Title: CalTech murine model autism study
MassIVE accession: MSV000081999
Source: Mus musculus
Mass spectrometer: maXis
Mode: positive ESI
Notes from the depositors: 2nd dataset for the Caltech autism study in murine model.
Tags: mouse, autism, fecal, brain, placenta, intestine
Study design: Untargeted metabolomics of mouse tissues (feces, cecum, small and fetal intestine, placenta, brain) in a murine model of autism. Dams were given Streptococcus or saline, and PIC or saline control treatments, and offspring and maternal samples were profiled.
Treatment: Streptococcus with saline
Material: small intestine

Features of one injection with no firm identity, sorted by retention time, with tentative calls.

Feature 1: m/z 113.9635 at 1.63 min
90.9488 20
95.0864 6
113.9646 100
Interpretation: Probably not a sample metabolite as such: iron adduct ion, FeC2H4NO+. This scan alone may not settle the call.

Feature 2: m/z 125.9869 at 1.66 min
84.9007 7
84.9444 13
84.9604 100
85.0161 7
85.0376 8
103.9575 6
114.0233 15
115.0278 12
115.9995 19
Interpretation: Reads as inorganic or metal-containing ion.

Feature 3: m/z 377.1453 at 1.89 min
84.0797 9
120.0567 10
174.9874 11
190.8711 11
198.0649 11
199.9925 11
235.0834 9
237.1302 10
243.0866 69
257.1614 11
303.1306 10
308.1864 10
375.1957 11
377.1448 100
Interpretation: [M+H]+ of C17H20N4O6; best candidate, uncertain: Riboflavin, Cc1cc2nc3c(=O)[nH]c(=O)nc-3n(CC(O)C(O)C(O)CO)c2cc1C.

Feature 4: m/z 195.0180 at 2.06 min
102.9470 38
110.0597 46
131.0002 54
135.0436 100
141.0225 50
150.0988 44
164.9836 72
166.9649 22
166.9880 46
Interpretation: Reads as inorganic or metal-containing ion. This scan alone may not settle the call.

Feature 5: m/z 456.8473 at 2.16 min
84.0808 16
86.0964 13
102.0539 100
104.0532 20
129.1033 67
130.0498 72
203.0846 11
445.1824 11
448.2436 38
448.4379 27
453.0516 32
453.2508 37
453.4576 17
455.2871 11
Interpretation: Small ions: 130.0498 C5H8NO3+, 86.0964 C5H12N+, 84.0808 C5H10N+. Commonly read as 84.0808 (lysine or pipecolate immonium), though other structures fit.

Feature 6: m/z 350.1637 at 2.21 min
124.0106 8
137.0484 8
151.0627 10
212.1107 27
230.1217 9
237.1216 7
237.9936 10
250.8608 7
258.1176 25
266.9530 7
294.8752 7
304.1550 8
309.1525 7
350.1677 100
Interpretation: No annotation.

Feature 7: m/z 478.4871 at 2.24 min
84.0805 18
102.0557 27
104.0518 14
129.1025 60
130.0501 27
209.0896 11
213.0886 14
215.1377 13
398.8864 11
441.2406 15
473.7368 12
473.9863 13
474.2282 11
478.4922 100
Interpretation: Small ions: 130.0501 C5H8NO3+, 129.1025 C6H13N2O+, 102.0557 C4H8NO2+, 84.0805 C5H10N+. Commonly read as 84.0805 (lysine or pipecolate immonium), though other structures fit.

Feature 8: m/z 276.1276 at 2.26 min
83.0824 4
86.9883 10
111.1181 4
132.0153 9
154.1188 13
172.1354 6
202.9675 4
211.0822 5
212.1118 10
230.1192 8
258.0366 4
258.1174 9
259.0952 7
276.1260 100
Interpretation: Losses from the precursor: H2O to 258.1174, CH2O2 + H2O to 212.1118.

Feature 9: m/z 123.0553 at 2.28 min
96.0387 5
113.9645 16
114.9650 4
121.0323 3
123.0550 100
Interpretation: Best ion formula, uncertain: C6H7N2O+.

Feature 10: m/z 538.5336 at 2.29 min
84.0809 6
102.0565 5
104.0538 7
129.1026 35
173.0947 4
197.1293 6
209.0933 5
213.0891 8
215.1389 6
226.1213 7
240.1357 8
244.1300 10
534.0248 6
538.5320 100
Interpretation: Small ions: 129.1026 C6H13N2O+, 84.0809 C5H10N+. Commonly read as 84.0809 (lysine or pipecolate immonium), though other structures fit.

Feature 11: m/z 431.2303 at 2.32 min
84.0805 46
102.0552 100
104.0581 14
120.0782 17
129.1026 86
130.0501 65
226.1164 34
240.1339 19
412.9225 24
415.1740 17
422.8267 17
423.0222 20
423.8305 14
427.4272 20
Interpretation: Small ions: 130.0501 C5H8NO3+, 129.1026 C6H13N2O+, 102.0552 C4H8NO2+, 84.0805 C5H10N+. Commonly read as 84.0805 (lysine or pipecolate immonium), though other structures fit.

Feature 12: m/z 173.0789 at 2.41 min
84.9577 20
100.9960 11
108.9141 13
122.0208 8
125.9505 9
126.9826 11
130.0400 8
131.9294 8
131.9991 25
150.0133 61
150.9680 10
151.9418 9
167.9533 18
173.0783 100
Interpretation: Best ion formula, uncertain: C6H14NaO4+. This spectrum alone may not be enough to confirm it. Much of the strong signal is not assigned to this ion.

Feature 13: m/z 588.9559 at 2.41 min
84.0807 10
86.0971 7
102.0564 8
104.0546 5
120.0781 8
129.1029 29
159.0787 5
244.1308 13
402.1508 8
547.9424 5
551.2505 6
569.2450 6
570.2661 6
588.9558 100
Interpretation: Small ions: 129.1029 C6H13N2O+, 86.0971 C5H12N+, 84.0807 C5H10N+. Commonly read as 86.0971 (leucine or isoleucine immonium), 84.0807 (lysine or pipecolate immonium), though other structures fit.

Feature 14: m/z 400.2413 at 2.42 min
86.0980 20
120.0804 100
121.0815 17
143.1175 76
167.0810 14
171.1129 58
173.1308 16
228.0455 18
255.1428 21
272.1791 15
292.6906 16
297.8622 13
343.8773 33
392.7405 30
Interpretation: Small ions: 171.1129 C8H15N2O2+, 120.0804 C8H10N+. Commonly read as 120.0804 (phenylalanine immonium), though other structures fit.

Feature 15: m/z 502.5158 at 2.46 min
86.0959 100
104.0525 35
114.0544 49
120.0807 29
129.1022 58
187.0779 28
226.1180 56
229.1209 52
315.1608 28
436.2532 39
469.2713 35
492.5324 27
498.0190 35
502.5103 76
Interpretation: Small ions: 129.1022 C6H13N2O+, 120.0807 C8H10N+, 114.0544 C5H8NO2+, 86.0959 C5H12N+. Commonly read as 120.0807 (phenylalanine immonium), 86.0959 (leucine or isoleucine immonium), though other structures fit.

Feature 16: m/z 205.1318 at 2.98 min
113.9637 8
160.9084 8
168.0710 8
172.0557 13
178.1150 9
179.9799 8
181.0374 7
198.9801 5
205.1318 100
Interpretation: Ion formula C10H18N2NaO+; adduct and structure open. This scan alone may not settle the call.

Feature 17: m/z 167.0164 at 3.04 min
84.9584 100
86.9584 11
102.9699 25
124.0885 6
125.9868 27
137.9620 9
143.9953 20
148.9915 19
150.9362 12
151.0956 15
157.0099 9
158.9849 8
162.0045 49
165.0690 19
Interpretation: Reads as inorganic or metal-containing ion.

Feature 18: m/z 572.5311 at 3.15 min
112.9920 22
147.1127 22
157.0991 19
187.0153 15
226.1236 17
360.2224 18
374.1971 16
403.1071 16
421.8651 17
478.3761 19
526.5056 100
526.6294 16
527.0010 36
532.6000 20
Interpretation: Small ions: 147.1127 C6H15N2O2+.

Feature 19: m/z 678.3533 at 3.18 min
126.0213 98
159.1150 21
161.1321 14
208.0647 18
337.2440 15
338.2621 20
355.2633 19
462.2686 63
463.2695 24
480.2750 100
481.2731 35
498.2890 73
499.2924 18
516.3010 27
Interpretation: Ion C32H56NO12S+, likely [M+H]+ of C32H55NO12S; structure open.
Peak assignments: m/z 498.2890 C26H44NO6S+; m/z 480.2750 C29H38NO5+; m/z 462.2686 C22H40NO9+; m/z 355.2633 C24H35O2+; m/z 338.2621 C24H34O+•; m/z 337.2440 C20H35NOS+•; m/z 208.0647 C7H14NO4S+; m/z 161.1321 C12H17+; m/z 126.0213 C2H8NO3S+

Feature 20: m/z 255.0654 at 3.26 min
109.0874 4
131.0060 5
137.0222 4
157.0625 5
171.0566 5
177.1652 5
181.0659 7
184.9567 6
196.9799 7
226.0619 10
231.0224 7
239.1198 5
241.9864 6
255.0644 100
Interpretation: Ion C15H11O4+, likely [M+H]+ of C15H10O4; structure open.

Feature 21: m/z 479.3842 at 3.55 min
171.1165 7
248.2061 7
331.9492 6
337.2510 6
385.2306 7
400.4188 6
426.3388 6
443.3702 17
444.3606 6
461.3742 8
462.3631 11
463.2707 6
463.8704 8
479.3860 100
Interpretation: Best ion formula, uncertain: C28H51N2O4+.

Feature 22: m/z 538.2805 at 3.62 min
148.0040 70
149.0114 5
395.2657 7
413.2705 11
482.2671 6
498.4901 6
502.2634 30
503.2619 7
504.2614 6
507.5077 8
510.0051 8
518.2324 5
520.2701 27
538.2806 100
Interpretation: [M+Na]+ of C26H45NO7S; a weak lead is Taurocholic acid, CC(CCC(=O)NCCS(=O)(=O)O)C1CCC2C3C(O)CC4CC(O)CCC4(C)C3CC(O)C12C or something close to it. Class: Steroids and steroid derivatives.
Peak assignments: m/z 538.2806 C26H45NNaO7S+ (precursor); m/z 520.2701 C26H43NNaO6S+; m/z 148.0040 C2H7NNaO3S+

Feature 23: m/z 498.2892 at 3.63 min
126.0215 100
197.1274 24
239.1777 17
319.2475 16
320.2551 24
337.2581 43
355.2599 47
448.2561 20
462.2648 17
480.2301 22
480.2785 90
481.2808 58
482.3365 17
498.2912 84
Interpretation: Ion formula C26H44NO6S+; adduct and structure open.

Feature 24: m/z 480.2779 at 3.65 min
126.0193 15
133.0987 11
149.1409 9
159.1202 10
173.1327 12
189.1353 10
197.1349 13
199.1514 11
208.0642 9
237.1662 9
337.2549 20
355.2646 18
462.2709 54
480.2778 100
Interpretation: Ion formula C26H42NO5S+; adduct and structure open. May be an in-source fragment.

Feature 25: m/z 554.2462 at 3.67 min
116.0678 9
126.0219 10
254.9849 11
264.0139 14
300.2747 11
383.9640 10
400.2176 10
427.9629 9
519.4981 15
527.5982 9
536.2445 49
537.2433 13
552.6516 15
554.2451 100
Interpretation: Not annotated.

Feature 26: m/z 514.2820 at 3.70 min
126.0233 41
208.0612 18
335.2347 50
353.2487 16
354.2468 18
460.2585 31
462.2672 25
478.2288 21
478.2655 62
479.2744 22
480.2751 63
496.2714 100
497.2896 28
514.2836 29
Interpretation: Ion formula C26H44NO7S+; adduct and structure open. This scan alone may not settle the call.

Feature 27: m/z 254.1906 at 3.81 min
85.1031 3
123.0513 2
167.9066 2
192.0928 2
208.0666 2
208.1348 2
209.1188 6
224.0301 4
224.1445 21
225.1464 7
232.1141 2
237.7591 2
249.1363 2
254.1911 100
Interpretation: Best ion formula, uncertain: C18H24N+.

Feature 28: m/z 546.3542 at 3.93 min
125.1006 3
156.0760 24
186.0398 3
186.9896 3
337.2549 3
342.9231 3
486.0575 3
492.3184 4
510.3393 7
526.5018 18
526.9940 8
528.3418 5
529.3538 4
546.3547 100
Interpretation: Ion formula C30H48N3O6+; adduct and structure open. This scan alone may not settle the call.

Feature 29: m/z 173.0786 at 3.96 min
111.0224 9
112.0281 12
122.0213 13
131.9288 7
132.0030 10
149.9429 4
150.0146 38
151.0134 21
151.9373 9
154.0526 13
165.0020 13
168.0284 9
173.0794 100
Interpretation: Best ion formula, uncertain: C6H14NaO4+. This spectrum alone may not be enough to confirm it. Much of the strong signal is not assigned to this ion.
